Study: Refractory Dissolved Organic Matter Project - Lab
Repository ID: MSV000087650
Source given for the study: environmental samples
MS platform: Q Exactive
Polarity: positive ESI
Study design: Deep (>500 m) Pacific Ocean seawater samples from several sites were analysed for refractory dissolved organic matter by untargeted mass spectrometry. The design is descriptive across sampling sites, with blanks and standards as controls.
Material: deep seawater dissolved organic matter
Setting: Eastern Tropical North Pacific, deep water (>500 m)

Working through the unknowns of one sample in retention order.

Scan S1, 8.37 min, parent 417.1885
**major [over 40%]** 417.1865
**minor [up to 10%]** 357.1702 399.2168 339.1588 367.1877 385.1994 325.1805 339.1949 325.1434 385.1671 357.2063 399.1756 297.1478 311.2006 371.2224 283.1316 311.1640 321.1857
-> Formula: undetermined. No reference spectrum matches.

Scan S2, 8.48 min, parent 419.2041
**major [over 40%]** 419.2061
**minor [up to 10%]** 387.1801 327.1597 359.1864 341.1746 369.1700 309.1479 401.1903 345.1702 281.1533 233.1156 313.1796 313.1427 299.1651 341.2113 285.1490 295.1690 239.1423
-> Ion formula probably C23H31O7+. This scan alone may not settle the call. Confidence 0.89.
Structure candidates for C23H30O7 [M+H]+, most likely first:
CCOC1CC(C(=O)OC)C2(C)CCC3C(=O)OC(c4ccoc4)CC3(C)C2C1=O 0.12
not listed 0.88
Peak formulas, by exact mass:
233.1156 C14H17O3+
239.1423 C17H19O+
281.1533 C19H21O2+
295.1690 C20H23O2+
309.1479 C20H21O3+
313.1427 C19H21O4+
313.1796 C20H25O3+
341.1746 C21H25O4+
387.1801 C22H27O6+
419.2061 C23H31O7+ precursor

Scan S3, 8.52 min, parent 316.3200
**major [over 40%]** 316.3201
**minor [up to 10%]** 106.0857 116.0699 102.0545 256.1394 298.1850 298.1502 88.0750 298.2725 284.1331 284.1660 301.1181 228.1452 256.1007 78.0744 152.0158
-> Ion formula probably C19H42NO2+.

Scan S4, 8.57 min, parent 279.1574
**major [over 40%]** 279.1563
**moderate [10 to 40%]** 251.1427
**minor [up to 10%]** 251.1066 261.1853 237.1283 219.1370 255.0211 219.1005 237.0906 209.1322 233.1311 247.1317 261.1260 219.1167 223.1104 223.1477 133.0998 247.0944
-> The ion is C16H23O4+. This scan alone may not settle the call.

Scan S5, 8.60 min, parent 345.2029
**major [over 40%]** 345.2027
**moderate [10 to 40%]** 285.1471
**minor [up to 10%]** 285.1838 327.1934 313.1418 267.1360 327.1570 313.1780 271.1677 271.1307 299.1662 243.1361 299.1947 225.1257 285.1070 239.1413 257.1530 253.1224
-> Ion formula probably C21H29O4+. Confidence 0.80.
Peak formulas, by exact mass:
225.1257 C16H17O+
239.1413 C17H19O+
243.1361 C16H19O2+
257.1530 C17H21O2+
267.1360 C18H19O2+
271.1307 C17H19O3+
271.1677 C18H23O2+
285.1471 C18H21O3+
285.1838 C19H25O2+
313.1780 C20H25O3+
327.1934 C21H27O3+
345.2027 C21H29O4+ precursor

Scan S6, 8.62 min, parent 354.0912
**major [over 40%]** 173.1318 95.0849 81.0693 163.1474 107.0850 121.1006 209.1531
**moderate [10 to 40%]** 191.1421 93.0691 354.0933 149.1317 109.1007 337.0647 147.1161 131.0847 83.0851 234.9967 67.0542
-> Precursor loses NH3 to 337.0647. Fragments with one fitting formula: 149.1317 C11H17+, 147.1161 C11H15+, 131.0847 C10H11+, 121.1006 C9H13+, 109.1007 C8H13+, 107.0850 C8H11+, 95.0849 C7H11+, 93.0691 C7H9+, 83.0851 C6H11+, 81.0693 C6H9+, 67.0542 C5H7+. Candidate ion formulas, none certain: C17H21ClNO3S+, score 0.37. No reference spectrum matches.

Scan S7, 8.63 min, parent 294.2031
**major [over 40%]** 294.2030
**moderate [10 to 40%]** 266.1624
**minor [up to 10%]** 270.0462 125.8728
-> The ion is C15H29NNaO3+. This ion alone may not settle the call.

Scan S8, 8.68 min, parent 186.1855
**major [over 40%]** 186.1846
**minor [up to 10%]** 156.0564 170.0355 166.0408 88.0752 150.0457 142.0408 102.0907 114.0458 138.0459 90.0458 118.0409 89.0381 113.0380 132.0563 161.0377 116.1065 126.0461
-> Fragments with one fitting formula: 116.1065 C6H14NO+, 102.0907 C5H12NO+, 88.0752 C4H10NO+. Formula: undetermined. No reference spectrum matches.

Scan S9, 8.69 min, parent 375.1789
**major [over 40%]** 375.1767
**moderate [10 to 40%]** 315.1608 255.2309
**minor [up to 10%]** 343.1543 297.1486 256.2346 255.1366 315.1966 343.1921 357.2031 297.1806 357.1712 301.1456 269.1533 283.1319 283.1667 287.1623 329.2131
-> Formula: undetermined. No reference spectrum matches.

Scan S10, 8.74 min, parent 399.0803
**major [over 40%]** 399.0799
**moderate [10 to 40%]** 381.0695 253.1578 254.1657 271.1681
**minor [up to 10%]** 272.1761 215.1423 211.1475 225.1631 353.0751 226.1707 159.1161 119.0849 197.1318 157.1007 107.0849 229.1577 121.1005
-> Precursor loses H2O to 381.0695, CH2O2 to 353.0751. Fragments with one fitting formula: 159.1161 C12H15+, 157.1007 C12H13+, 121.1005 C9H13+, 119.0849 C9H11+, 107.0849 C8H11+. Candidate ion formulas, none certain: C18H24BrO5+, score 0.17. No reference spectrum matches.

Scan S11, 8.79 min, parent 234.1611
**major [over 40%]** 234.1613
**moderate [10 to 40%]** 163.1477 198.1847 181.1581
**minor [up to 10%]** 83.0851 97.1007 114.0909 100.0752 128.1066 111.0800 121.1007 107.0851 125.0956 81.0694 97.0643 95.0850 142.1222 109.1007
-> Ion formula probably C12H25ClNO+. This scan alone may not settle the call. Confidence 0.71.
Peak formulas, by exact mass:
81.0694 C6H9+
83.0851 C6H11+
95.0850 C7H11+
97.0643 C6H9O+
97.1007 C7H13+
100.0752 C5H10NO+
107.0851 C8H11+
109.1007 C8H13+
111.0800 C7H11O+
114.0909 C6H12NO+
121.1007 C9H13+
125.0956 C8H13O+
128.1066 C7H14NO+
142.1222 C8H16NO+
198.1847 C12H24NO+
234.1613 C12H25ClNO+ precursor

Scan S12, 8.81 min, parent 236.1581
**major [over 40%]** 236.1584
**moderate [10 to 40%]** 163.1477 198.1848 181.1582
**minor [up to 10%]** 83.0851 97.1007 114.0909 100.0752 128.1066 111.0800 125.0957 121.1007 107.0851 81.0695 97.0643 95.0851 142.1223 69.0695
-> Fragments with one fitting formula: 163.1477 C12H19+, 128.1066 C7H14NO+, 114.0909 C6H12NO+, 100.0752 C5H10NO+. Formula: undetermined. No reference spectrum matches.

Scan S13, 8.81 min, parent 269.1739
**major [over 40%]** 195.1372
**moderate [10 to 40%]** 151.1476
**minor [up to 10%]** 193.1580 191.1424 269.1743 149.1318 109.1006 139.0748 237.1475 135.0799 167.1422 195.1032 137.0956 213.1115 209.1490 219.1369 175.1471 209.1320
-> Ion C15H25O4+, likely [M+H]+ of C15H24O4; structure open. Confidence 0.89.
Peak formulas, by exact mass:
109.1006 C8H13+
135.0799 C9H11O+
137.0956 C9H13O+
139.0748 C8H11O2+
149.1318 C11H17+
151.1476 C11H19+
167.1422 C11H19O+
191.1424 C13H19O+
193.1580 C13H21O+
195.1372 C12H19O2+
213.1115 C11H17O4+
237.1475 C14H21O3+
269.1743 C15H25O4+ precursor

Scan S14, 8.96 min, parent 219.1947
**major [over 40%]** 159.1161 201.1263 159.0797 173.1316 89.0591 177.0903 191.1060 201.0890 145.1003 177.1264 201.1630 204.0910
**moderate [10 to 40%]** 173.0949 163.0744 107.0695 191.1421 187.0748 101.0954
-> The ion is C12H27O3+. This scan alone may not settle the call.

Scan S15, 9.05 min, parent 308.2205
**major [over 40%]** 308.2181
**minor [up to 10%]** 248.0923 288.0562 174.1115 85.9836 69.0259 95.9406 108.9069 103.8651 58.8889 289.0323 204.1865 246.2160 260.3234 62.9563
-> The ion is C16H31NNaO3+. This ion alone may not settle the call.

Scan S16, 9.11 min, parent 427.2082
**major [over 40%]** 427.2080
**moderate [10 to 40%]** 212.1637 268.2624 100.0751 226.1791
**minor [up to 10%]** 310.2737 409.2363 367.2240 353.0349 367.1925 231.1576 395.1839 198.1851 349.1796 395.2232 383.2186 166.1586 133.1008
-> Fragments with one fitting formula: 166.1586 C11H20N+, 133.1008 C10H13+, 100.0751 C5H10NO+. Formula: undetermined. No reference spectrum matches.

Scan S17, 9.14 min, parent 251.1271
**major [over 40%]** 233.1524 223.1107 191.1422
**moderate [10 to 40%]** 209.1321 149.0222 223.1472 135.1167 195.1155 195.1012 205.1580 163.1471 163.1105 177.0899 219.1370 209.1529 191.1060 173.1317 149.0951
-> The ion is C14H19O4+. This scan alone may not settle the call.

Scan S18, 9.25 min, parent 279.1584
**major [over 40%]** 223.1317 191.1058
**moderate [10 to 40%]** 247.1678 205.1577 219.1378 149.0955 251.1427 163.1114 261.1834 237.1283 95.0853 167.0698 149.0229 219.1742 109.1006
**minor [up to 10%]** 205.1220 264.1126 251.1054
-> Ion formula probably C16H23O4+. Confidence 0.78.
Peak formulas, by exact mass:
95.0853 C7H11+
109.1006 C8H13+
149.0229 C8H5O3+
149.0955 C10H13O+
163.1114 C11H15O+
167.0698 C9H11O3+
191.1058 C12H15O2+
205.1220 C13H17O2+
205.1577 C14H21O+
219.1378 C14H19O2+
223.1317 C13H19O3+

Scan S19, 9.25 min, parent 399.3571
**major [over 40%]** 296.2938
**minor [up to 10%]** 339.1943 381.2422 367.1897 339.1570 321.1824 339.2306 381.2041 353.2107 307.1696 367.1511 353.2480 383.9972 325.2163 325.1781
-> [M+H]+ of C23H46N2O3; a weak lead is pendecamaine, CCCCCCCCCCCCCCCC(=O)NCCC[N+](C)(C)CC(=O)[O-] or something close to it. Confidence 0.61.
Structure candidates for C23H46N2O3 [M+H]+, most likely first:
pendecamaine, CCCCCCCCCCCCCCCC(=O)NCCC[N+](C)(C)CC(=O)[O-] 0.61
not listed 0.39
Peak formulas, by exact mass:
296.2938 C19H38NO+

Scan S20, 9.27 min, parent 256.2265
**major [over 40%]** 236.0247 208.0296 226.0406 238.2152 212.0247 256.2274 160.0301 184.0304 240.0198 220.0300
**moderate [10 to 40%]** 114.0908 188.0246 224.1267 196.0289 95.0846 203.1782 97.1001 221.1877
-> The ion is C15H30NO2+. This scan alone may not settle the call.

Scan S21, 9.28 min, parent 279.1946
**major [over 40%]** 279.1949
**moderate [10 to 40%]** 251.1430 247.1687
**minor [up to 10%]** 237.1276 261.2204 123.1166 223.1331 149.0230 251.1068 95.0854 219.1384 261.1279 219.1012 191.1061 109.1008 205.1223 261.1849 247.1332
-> The ion is C17H27O3+.

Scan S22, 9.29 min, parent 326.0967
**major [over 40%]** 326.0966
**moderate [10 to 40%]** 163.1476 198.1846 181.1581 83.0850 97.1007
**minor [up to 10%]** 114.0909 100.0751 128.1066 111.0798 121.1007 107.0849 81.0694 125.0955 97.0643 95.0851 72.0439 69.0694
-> Fragments with one fitting formula: 128.1066 C7H14NO+, 125.0955 C8H13O+, 121.1007 C9H13+, 114.0909 C6H12NO+, 111.0798 C7H11O+, 107.0849 C8H11+, 100.0751 C5H10NO+, 97.1007 C7H13+, 97.0643 C6H9O+, 95.0851 C7H11+, 83.0850 C6H11+, 81.0694 C6H9+, 72.0439 C3H6NO+, 69.0694 C5H9+. Formula: undetermined. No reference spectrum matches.

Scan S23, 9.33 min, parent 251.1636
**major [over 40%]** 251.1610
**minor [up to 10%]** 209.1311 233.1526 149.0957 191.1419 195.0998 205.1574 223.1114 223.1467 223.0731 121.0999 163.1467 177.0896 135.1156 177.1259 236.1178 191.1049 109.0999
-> Precursor loses H2O to 233.1526, CH2O2 to 205.1574, C4H8 to 195.0998, C2H4O2 to 191.1419. Fragments with one fitting formula: 163.1467 C12H19+, 149.0957 C10H13O+. Formula: undetermined. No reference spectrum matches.

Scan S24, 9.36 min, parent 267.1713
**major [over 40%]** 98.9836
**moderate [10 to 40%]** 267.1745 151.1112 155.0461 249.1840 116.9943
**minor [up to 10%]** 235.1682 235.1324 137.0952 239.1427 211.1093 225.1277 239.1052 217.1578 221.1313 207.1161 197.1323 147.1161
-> [M+H]+ of C12H27O4P; best candidate, uncertain: Tributyl phosphate, CCCCOP(=O)(OCCCC)OCCCC. Class: Organic phosphoric acids and derivatives. Confidence 0.57.
Structure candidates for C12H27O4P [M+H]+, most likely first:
Tributyl phosphate, CCCCOP(=O)(OCCCC)OCCCC 0.57
Triisobutyl phosphate, CC(C)COP(=O)(OCC(C)C)OCC(C)C 0.07
not listed 0.36
Peak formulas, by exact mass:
98.9836 H4O4P+
137.0952 C9H13O+
151.1112 C10H15O+
155.0461 C4H12O4P+
211.1093 C8H20O4P+

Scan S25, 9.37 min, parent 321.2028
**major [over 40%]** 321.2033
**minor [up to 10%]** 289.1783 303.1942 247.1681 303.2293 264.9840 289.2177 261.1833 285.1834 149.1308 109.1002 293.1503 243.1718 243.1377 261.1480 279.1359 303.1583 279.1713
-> The ion is C17H30NaO4+. This ion alone may not settle the call.
